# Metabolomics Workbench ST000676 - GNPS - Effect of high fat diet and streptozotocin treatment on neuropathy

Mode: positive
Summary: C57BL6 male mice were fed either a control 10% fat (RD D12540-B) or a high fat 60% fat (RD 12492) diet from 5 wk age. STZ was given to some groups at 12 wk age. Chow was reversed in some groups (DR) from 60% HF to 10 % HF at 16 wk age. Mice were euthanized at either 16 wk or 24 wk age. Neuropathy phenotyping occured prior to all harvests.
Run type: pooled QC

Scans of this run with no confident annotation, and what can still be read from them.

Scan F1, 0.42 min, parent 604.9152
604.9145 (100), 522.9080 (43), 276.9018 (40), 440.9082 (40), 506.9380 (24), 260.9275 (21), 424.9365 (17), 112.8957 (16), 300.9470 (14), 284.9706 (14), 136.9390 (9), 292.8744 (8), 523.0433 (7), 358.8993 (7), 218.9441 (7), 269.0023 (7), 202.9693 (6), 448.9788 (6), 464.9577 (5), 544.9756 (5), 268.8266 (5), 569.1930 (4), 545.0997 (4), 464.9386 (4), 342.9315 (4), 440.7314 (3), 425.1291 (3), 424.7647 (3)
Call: Likely inorganic or metal-containing ion. (p = 0.80)

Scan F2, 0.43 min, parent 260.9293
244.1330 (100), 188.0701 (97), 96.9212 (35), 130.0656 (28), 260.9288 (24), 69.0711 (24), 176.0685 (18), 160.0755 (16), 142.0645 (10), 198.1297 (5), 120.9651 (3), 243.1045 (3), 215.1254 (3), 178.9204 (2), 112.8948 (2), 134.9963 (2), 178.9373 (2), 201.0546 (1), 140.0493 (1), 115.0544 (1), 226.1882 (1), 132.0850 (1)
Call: Likely inorganic or metal-containing ion. This scan alone may not settle the call. (p = 0.62)

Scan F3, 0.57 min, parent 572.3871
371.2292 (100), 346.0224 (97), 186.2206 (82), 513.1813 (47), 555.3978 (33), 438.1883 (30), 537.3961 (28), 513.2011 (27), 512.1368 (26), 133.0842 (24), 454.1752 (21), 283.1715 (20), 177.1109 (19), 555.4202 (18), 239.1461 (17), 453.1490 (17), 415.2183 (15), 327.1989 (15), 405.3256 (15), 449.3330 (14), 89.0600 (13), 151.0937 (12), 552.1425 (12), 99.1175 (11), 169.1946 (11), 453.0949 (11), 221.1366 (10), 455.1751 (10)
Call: Low-mass fragments fit 169.1946 C12H25+, 99.1175 C7H15+, 89.0600 C4H9O2+.

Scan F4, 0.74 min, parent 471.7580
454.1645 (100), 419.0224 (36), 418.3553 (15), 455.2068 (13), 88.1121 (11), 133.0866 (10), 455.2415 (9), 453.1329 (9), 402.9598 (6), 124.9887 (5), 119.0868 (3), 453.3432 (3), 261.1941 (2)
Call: Low-mass fragments fit 133.0866 C6H13O3+, 88.1121 C5H14N+.

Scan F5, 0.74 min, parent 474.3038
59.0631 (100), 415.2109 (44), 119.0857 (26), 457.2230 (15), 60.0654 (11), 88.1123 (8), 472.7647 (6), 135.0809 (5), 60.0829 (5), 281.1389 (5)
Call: Low-mass fragments fit 119.0857 C9H11+, 88.1123 C5H14N+.

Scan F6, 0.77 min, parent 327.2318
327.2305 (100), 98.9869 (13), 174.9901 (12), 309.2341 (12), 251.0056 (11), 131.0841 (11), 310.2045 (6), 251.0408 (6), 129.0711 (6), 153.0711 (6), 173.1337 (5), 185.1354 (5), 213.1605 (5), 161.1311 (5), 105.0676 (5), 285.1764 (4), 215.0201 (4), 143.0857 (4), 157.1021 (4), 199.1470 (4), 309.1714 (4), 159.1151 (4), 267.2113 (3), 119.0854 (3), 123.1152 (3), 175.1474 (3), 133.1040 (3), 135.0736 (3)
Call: Mass differences fit NH3 to 310.2045, C2H4O2 to 267.2113. Low-mass fragments fit 143.0857 C11H11+, 119.0854 C9H11+.

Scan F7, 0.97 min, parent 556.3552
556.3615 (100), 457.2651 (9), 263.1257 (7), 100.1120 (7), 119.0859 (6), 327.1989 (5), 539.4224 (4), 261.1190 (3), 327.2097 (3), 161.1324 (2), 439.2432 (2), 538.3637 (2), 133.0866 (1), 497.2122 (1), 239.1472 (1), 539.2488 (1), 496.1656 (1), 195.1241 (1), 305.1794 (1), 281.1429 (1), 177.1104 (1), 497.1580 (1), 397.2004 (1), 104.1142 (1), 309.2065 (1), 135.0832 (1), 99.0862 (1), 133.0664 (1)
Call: Ranked ion formulas (unconfirmed): C32H50N3O3S+ 0.15. Low-mass fragments fit 161.1324 C12H17+, 133.0866 C6H13O3+, 119.0859 C9H11+, 100.1120 C6H14N+. Often a marker: 133.0866 (polyethylene glycol unit); isomers are possible.

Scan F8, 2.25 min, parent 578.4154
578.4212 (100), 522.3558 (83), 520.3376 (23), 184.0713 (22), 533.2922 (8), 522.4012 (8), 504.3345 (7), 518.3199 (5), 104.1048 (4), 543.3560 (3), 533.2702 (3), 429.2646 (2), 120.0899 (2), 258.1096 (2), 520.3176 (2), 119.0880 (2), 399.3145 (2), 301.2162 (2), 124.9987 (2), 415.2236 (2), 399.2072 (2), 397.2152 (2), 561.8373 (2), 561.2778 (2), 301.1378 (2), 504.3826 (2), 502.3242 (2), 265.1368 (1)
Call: Ranked ion formulas (unconfirmed): C32H56N3O6+ 0.09.

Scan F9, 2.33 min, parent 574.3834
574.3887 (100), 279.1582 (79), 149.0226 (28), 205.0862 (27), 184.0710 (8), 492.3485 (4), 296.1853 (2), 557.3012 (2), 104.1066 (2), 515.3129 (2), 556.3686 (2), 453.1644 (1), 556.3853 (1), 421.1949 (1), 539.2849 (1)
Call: Ranked ion formulas (unconfirmed): C32H52N3O6+ 0.11.

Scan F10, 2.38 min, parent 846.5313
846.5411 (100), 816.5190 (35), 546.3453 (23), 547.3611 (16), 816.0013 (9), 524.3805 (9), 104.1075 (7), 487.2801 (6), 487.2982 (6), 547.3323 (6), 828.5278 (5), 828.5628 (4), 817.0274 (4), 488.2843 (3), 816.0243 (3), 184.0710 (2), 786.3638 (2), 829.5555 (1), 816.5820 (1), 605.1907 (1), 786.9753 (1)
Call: Mass differences fit CH2O to 816.5190. Low-mass fragments fit 104.1075 C5H14NO+. Often a marker: 104.1075 (choline); isomers are possible.

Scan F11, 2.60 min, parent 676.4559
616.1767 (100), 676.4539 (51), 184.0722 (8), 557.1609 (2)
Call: Tentative composition C39H64NO8+. The selected precursor is its M+2 isotope peak.

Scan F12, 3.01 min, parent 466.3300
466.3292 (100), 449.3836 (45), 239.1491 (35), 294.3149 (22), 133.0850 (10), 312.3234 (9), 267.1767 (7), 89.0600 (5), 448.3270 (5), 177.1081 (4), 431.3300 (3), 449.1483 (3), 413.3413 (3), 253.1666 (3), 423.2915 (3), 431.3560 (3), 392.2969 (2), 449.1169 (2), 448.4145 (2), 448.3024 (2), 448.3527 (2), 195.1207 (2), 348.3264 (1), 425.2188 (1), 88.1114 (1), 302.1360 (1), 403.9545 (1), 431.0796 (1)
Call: Ion formula C23H49NO6P+; adduct and structure open. This scan alone may not settle the call.

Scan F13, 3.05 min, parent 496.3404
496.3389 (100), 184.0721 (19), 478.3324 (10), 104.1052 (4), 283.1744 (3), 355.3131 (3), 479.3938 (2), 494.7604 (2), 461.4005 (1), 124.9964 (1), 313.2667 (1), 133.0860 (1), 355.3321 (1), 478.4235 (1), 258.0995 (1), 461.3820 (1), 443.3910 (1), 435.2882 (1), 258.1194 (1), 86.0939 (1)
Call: Ion formula C24H51NO7P+; adduct and structure open. Likely class: Glycerophospholipids. This scan alone may not settle the call. (p = 0.95).
Fragment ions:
  184.0721 C5H15NO4P+
  496.3389 precursor

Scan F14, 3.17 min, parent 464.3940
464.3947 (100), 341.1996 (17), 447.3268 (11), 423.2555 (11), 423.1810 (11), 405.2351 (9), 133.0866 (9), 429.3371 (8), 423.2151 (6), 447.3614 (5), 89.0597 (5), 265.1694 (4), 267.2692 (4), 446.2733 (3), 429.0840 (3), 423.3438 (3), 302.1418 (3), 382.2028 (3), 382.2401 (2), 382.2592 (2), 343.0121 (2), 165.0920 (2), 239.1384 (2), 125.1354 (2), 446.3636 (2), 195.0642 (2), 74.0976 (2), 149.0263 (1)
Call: Low-mass fragments fit 133.0866 C6H13O3+, 89.0597 C4H9O2+. Often a marker: 133.0866 (polyethylene glycol unit), 89.0597 (polyethylene glycol unit); isomers are possible.

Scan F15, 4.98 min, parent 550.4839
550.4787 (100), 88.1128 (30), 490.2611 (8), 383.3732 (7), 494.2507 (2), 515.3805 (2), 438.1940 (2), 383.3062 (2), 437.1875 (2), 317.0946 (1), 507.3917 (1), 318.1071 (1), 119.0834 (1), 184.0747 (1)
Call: Ranked ion formulas (unconfirmed): C34H64NO4+ 0.26. Low-mass fragments fit 88.1128 C5H14N+.
